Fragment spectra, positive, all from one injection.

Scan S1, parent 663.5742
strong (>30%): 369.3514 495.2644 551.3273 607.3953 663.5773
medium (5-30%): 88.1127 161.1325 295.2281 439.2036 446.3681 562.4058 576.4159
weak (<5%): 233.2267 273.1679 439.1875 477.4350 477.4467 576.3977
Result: Composition C45H75O3+; not identified further. A better scan would help confirm this. tR 8.5 min.

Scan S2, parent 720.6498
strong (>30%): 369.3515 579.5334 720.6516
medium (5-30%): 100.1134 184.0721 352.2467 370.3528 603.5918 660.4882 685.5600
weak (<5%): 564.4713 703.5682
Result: Best ion formula, uncertain: C45H86NO5+. A better scan would help confirm this. (p = 0.77). tR 8.1 min.
Fragment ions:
- 100.1134 = C6H14N+
- 352.2467 = C20H34NO4+
- 369.3515 = C27H45+
- 579.5334 = C37H71O4+
- 720.6516 = precursor
Structure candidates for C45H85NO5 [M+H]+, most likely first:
- CCCCCCCCC=CCCCCCCCC(=O)OCC(COCCN(CC)CC)OC(=O)CCCCCCCC=CCCCCCCCC 0.18
- something else 0.82

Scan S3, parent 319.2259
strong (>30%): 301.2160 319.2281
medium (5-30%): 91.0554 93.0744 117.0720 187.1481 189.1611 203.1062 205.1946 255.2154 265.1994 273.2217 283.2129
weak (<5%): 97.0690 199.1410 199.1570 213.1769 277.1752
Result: C20H31O3+; most likely C20H30O3 as [M+H]+. No structure assigned. (p = 0.79). tR 8.5 min.
Fragment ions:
- 91.0554 = C7H7+
- 187.1481 = C14H19+
- 203.1062 = C13H15O2+
- 205.1946 = C15H25+
- 273.2217 = C19H29O+ loss of CH2O2
- 301.2160 = C20H29O2+ loss of H2O
- 319.2281 = precursor

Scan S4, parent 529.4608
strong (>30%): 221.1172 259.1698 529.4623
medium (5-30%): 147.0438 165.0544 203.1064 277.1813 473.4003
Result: [M+H]+ of C35H60O3; a weak lead is CCCCCCCCCCCCCCCCCCOC(=O)C=Cc1cc(C(C)(C)C)c(O)c(C(C)(C)C)c1 or something close to it. Class: Fatty Acyls. (p = 0.69). tR 8.3 min.
Fragment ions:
- 147.0438 = C9H7O2+
- 165.0544 = C9H9O3+
- 203.1064 = C13H15O2+
- 221.1172 = C13H17O3+
- 259.1698 = C17H23O2+
- 277.1813 = C17H25O3+
- 473.4003 = C31H53O3+ loss of C4H8
- 529.4623 = precursor
Structure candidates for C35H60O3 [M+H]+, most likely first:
- CCCCCCCCCCCCCCCCCCOC(=O)C=Cc1cc(C(C)(C)C)c(O)c(C(C)(C)C)c1 0.69
- something else 0.31

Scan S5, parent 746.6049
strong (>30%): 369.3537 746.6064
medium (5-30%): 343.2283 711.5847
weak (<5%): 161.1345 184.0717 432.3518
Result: Likely the lipid CE 22:6;O2 (C49H76O4, [M+NH4]+). (p = 0.78). tR 8.5 min.
Fragment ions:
- 343.2283 = C22H31O3+
- 369.3537 = C27H45+
- 746.6064 = precursor

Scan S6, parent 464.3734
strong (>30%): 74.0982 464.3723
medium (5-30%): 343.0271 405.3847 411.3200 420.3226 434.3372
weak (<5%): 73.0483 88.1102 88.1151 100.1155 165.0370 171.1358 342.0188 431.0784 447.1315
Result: Best ion formula, uncertain: C28H50NO4+. A better scan would help confirm this. tR 8.0 min.

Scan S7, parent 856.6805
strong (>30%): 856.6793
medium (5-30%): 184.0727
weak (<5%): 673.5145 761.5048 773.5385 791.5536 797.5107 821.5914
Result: Best ion formula, uncertain: C49H95NO8P+. (p = 0.84). tR 8.4 min.
Fragment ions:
- 184.0727 = C5H15NO4P+
- 673.5145 = C38H74O7P+
- 856.6793 = precursor

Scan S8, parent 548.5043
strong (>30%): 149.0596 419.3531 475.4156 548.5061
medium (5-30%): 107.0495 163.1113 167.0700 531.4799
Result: [M+NH4]+ of C35H62O3; probably Irganox 1076, CCCCCCCCCCCCCCCCCCOC(=O)CCc1cc(C(C)(C)C)c(O)c(C(C)(C)C)c1 or a near isomer. Class: Fatty Acyls. (p = 0.87). tR 8.2 min.
Fragment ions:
- 107.0495 = C7H7O+
- 149.0596 = C9H9O2+
- 163.1113 = C11H15O+
- 167.0700 = C9H11O3+
- 419.3531 = C27H47O3+
- 475.4156 = C31H55O3+ loss of C4H11N
- 531.4799 = C35H63O3+ loss of NH3
- 548.5061 = precursor
Structure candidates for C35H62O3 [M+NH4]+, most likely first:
- Irganox 1076, CCCCCCCCCCCCCCCCCCOC(=O)CCc1cc(C(C)(C)C)c(O)c(C(C)(C)C)c1 0.43
- octadecyl 3-(2,3-ditert-butyl-4-hydroxyphenyl)propanoate, CCCCCCCCCCCCCCCCCCOC(=O)CCc1ccc(O)c(C(C)(C)C)c1C(C)(C)C 0.03
- something else 0.54

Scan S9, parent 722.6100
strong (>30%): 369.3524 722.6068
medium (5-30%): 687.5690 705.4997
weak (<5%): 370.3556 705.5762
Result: Likely the lipid CE 20:4;O2 (C47H76O4, [M+NH4]+). (p = 0.87). tR 8.8 min.
Fragment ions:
- 369.3524 = C27H45+
- 687.5690 = C47H75O3+ loss of H2O + NH3
- 722.6068 = precursor

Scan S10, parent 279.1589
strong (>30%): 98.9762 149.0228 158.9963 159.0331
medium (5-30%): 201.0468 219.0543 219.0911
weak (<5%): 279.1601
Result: Likely calcium adduct ion: CaC10H27N2O4+. (p = 0.73). tR 8.2 min.

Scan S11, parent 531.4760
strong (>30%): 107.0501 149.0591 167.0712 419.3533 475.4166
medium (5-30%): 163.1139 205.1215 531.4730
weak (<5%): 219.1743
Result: [M+H]+ of C35H62O3; probably Irganox 1076, CCCCCCCCCCCCCCCCCCOC(=O)CCc1cc(C(C)(C)C)c(O)c(C(C)(C)C)c1 or a near isomer. Class: Fatty Acyls. (p = 0.77). tR 8.2 min.
Fragment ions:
- 107.0501 = C7H7O+
- 149.0591 = C9H9O2+
- 167.0712 = C9H11O3+
- 205.1215 = C13H17O2+
- 219.1743 = C15H23O+
- 419.3533 = C27H47O3+
- 475.4166 = C31H55O3+ loss of C4H8
- 531.4730 = precursor
Structure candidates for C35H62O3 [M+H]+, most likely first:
- Irganox 1076, CCCCCCCCCCCCCCCCCCOC(=O)CCc1cc(C(C)(C)C)c(O)c(C(C)(C)C)c1 0.77
- something else 0.23

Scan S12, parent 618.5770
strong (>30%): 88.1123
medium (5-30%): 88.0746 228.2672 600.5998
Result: Tentatively the lipid Cer 38:0;O2 (C38H77NO3, [M+Na]+). Another ion of the same compound would help confirm this. (p = 0.59). tR 8.2 min.
Fragment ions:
- 88.1123 = C5H14N+

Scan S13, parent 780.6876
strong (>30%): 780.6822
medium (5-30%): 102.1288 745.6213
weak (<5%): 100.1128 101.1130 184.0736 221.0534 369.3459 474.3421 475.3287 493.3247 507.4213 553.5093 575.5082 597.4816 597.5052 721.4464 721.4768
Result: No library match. No confident formula. By mass alone: 102.1288 C6H16N+, 100.1128 C6H14N+. tR 8.8 min.

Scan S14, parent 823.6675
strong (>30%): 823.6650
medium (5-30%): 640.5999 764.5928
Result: Lipid SM 41:1;O2 (C46H93N2O6P, [M+Na]+); chains and positions are not fixed. (p = 0.95). tR 8.0 min.
Fragment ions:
- 764.5928 = C43H84NNaO6P+ loss of C3H9N
- 823.6650 = precursor

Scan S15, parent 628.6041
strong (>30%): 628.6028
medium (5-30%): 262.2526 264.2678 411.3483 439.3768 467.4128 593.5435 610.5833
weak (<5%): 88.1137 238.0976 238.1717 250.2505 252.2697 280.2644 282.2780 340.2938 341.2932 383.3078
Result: Composition C42H78NO2+; not identified further. A better scan would help confirm this. tR 8.1 min.

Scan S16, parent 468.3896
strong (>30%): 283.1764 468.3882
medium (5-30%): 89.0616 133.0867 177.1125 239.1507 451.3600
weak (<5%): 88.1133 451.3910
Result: [M+NH4]+ of C24H50O7; a weak lead is Hexaethylene glycol monododecyl ether, CCCCCCCCCCCCOCCOCCOCCOCCOCCOCCO or something close to it. Class: Organooxygen compounds. (p = 0.51). tR 8.0 min.
Fragment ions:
- 239.1507 = C10H23O6+
- 283.1764 = C12H27O7+
- 468.3882 = precursor
Structure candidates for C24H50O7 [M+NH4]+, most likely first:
- Hexaethylene glycol monododecyl ether, CCCCCCCCCCCCOCCOCCOCCOCCOCCOCCO 0.27
- CCCCCCCCCCC(C)OCCOCCOCCOCCOCCOCCO (in silico) 0.04
- CCCCCCCC(CCCC)OCCOCCOCCOCCOCCOCCO 0.03
- something else 0.66

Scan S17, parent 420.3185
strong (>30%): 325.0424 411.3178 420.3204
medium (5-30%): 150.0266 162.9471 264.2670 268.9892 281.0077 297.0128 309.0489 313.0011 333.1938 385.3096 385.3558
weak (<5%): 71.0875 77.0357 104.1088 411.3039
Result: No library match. No confident formula. tR 8.0 min.

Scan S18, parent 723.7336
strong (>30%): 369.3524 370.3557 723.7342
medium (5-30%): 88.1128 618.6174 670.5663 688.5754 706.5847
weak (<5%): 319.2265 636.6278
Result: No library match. Candidate ion formulas, none certain: C46H95N2O3+ (65% of fragment height). By mass alone: 88.1128 C5H14N+. tR 8.7 min.

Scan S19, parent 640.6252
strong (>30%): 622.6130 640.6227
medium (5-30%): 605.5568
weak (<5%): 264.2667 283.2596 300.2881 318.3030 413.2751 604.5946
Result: Likely the lipid Cer 40:0;O3 (C40H81NO4, [M+H]+). (p = 0.73). tR 8.2 min.
Fragment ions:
- 300.2881 = C18H38NO2+
- 318.3030 = C18H40NO3+
- 622.6130 = C40H80NO3+ loss of H2O
- 640.6227 = precursor

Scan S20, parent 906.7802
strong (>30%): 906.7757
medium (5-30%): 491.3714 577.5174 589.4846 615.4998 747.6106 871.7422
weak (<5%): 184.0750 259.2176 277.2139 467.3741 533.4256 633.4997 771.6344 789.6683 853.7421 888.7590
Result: Composition C55H104NO8+; not identified further. Class: Glycerolipids. (p = 0.99). tR 8.8 min.
Fragment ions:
- 184.0750 = C12H10NO+
- 467.3741 = C28H51O5+
- 577.5174 = C37H69O4+
- 589.4846 = C37H65O5+
- 747.6106 = C46H83O7+
- 871.7422 = C55H99O7+ loss of H2O + NH3
- 906.7757 = precursor

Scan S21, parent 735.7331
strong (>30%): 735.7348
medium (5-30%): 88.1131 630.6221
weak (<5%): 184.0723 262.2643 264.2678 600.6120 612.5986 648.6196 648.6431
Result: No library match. Candidate ion formulas, none certain: C47H95N2O3+ (51% of fragment height). By mass alone: 88.1131 C5H14N+. tR 8.5 min.

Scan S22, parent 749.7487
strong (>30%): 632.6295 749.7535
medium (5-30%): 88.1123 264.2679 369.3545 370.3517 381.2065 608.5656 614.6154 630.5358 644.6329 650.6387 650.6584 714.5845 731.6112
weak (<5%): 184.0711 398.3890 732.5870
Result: Best ion formula, uncertain: C48H97N2O3+. A better scan would help confirm this. tR 8.7 min.

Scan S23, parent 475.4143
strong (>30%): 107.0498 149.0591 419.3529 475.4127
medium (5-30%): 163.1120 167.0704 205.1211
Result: [M+H]+ of C31H54O3; a weak lead is octadecyl 3-(3-tert-butyl-4-hydroxyphenyl)propanoate, CCCCCCCCCCCCCCCCCCOC(=O)CCc1ccc(O)c(C(C)(C)C)c1 or something close to it. Class: Fatty Acyls. (p = 0.58). tR 8.2 min.
Fragment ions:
- 107.0498 = C7H7O+
- 149.0591 = C9H9O2+
- 163.1120 = C11H15O+
- 167.0704 = C9H11O3+
- 205.1211 = C13H17O2+
- 419.3529 = C27H47O3+ loss of C4H8
- 475.4127 = precursor
Structure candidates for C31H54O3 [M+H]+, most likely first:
- octadecyl 3-(3-tert-butyl-4-hydroxyphenyl)propanoate, CCCCCCCCCCCCCCCCCCOC(=O)CCc1ccc(O)c(C(C)(C)C)c1 0.58
- tetradecyl 3-(3,5-ditert-butyl-4-hydroxyphenyl)propanoate, CCCCCCCCCCCCCCOC(=O)CCc1cc(C(C)(C)C)c(O)c(C(C)(C)C)c1 0.06
- octadecan-2-yl 3-(3-tert-butyl-4-hydroxyphenyl)propanoate, CCCCCCCCCCCCCCCCC(C)OC(=O)CCc1ccc(O)c(C(C)(C)C)c1 0.04
- octadecyl 3-(2-tert-butyl-4-hydroxyphenyl)propanoate, CCCCCCCCCCCCCCCCCCOC(=O)CCc1ccc(O)cc1C(C)(C)C 0.04
- something else 0.28

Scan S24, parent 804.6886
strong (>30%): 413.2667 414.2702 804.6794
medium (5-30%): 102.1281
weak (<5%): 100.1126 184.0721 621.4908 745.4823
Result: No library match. No confident formula. By mass alone: 102.1281 C6H16N+, 100.1126 C6H14N+. tR 8.8 min.

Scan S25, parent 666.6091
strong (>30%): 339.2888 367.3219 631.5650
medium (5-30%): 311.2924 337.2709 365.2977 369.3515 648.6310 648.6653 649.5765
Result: Best ion formula, uncertain: C41H80NO5+. tR 8.5 min.
Fragment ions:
- 339.2888 = C21H39O3+
- 367.3219 = C23H43O3+
- 631.5650 = C41H75O4+ loss of H2O + NH3
- 649.5765 = C41H77O5+ loss of NH3

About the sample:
Organism: Rattus norvegicus
Material: plasma
Method: RP LC-QTOF
Data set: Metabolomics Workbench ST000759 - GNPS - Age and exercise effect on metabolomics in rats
Keywords: Metabolomics Workbench, ST000759, MS analysis
